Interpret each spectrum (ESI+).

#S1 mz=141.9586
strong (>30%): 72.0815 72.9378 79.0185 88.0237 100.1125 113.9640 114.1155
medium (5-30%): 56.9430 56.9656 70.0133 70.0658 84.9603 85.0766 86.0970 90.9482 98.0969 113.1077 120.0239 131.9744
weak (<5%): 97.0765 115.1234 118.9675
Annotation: Reads as iron adduct ion (FeC3H4NO2+). A better scan would help confirm this. Estimated probability 0.95. RT = 4.5 min

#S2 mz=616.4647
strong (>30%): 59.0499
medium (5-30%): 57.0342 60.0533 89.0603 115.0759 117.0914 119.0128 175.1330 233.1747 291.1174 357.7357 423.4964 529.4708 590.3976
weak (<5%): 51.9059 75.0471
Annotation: Likely PPG (10), CC(O)COC(C)COC(C)COC(C)COC(C)COC(C)COC(C)COC(C)COC(C)COC(C)CO (C30H62O11, [M+NH4]+). Class: Organooxygen compounds. Estimated probability 0.78. RT = 4.5 min.
Chance of each structure for C30H62O11 [M+NH4]+: PPG (10), CC(O)COC(C)COC(C)COC(C)COC(C)COC(C)COC(C)COC(C)COC(C)COC(C)CO (0.78); CC(O)COC(C)COC(C)COC(C)COC(C)COCC(C)OCC(C)OCC(C)OCC(C)OCC(C)O (0.06); not listed (0.16)
Peak assignments: 233.1747 C12H25O4+; 175.1330 C9H19O3+; 117.0914 C6H13O2+; 115.0759 C6H11O2+; 89.0603 C4H9O2+ (*COC(C)CO); 59.0499 C3H7O+; 57.0342 C3H5O+

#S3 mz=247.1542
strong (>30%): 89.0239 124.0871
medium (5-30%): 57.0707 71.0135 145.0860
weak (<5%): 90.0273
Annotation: [M+H]+ of C12H22O5; best candidate, uncertain: dibutyl (s)-malate, CCCCOC(=O)CC(O)C(=O)OCCCC. Class: Hydroxy acids and derivatives. Estimated probability 0.67. RT = 4.5 min.
Chance of each structure for C12H22O5 [M+H]+: dibutyl (s)-malate, CCCCOC(=O)CC(O)C(=O)OCCCC (0.67); not listed (0.33)
Peak assignments: 145.0860 C7H13O3+; 89.0239 C3H5O3+; 71.0135 C3H3O2+; 57.0707 C4H9+

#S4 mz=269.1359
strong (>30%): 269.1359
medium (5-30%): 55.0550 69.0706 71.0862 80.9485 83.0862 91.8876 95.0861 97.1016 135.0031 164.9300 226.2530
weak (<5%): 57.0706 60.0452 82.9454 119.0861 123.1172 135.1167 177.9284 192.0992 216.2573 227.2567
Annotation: Likely formula C12H22O5 ([M+Na]+, ion C12H22NaO5+). Another ion of the same compound would help confirm this. Estimated probability 0.75. RT = 4.5 min.
Peak assignments: 269.1359 precursor; 135.1167 C10H15+; 123.1172 C9H15+; 119.0861 C9H11+; 97.1016 C7H13+; 95.0861 C7H11+; 83.0862 C6H11+; 71.0862 C5H11+; 69.0706 C5H9+; 57.0706 C4H9+; 55.0550 C4H7+

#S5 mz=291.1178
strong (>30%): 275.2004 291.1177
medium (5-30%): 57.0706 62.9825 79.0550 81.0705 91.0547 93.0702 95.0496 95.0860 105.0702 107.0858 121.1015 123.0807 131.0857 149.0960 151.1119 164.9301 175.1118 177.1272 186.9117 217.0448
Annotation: Low-mass fragments fit 151.1119 C10H15O+, 131.0857 C10H11+, 123.0807 C8H11O+, 121.1015 C9H13+, 107.0858 C8H11+, 105.0702 C8H9+, 95.0860 C7H11+, 95.0496 C6H7O+, 93.0702 C7H9+, 91.0547 C7H7+, 81.0705 C6H9+. RT = 4.5 min

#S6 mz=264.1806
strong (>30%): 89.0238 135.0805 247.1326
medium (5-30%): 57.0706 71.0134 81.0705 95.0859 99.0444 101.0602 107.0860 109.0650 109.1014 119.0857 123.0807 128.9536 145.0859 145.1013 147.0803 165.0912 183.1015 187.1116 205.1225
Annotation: Likely formula C12H22O5 ([M+NH4]+, ion C12H26NO5+). Estimated probability 0.80. RT = 4.5 min.
Peak assignments: 183.1015 C10H15O3+ (C2H11NO2 lost); 165.0912 C10H13O2+ (C2H13NO3 lost); 147.0803 C10H11O+; 145.1013 C11H13+; 145.0859 C7H13O3+; 135.0805 C9H11O+; 123.0807 C8H11O+; 119.0857 C9H11+; 109.1014 C8H13+; 109.0650 C7H9O+; 107.0860 C8H11+; 101.0602 C5H9O2+; 99.0444 C5H7O2+; 95.0859 C7H11+; 89.0238 C3H5O3+; 81.0705 C6H9+; 71.0134 C3H3O2+; 57.0706 C4H9+

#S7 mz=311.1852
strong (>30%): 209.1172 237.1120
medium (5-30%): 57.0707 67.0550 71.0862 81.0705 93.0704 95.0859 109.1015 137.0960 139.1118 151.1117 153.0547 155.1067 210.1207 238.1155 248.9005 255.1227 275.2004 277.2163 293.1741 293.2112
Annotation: Likely formula C17H26O5 ([M+H]+, ion C17H27O5+). Estimated probability 0.86. RT = 4.6 min.
Peak assignments: 255.1227 C13H19O5+ (C4H8 lost); 237.1120 C13H17O4+ (C4H10O lost); 209.1172 C12H17O3+; 155.1067 C9H15O2+; 153.0547 C8H9O3+; 151.1117 C10H15O+; 139.1118 C9H15O+; 137.0960 C9H13O+; 109.1015 C8H13+; 95.0859 C7H11+; 93.0704 C7H9+; 81.0705 C6H9+; 71.0862 C5H11+; 67.0550 C5H7+; 57.0707 C4H9+

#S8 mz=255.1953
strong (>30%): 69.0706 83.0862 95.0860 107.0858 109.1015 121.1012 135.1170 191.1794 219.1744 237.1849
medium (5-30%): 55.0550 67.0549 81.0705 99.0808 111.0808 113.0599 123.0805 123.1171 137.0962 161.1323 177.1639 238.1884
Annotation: Likely formula C15H26O3 ([M+H]+, ion C15H27O3+). Estimated probability 0.86. RT = 4.6 min.
Peak assignments: 237.1849 C15H25O2+ (H2O lost); 219.1744 C15H23O+ (2 H2O lost); 191.1794 C14H23+ (CH2O2 + H2O lost); 177.1639 C13H21+ (C2H6O3 lost); 161.1323 C12H17+ (C3H10O3 lost); 137.0962 C9H13O+; 135.1170 C10H15+; 123.1171 C9H15+; 123.0805 C8H11O+; 121.1012 C9H13+; 113.0599 C6H9O2+; 111.0808 C7H11O+; 109.1015 C8H13+; 107.0858 C8H11+; 99.0808 C6H11O+; 95.0860 C7H11+; 83.0862 C6H11+; 81.0705 C6H9+; 69.0706 C5H9+; 67.0549 C5H7+; 55.0550 C4H7+

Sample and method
Organism or sample type: Homo sapiens
Instrument: Q Exactive
Study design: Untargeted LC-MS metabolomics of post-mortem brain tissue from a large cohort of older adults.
Material: brain tissue
Data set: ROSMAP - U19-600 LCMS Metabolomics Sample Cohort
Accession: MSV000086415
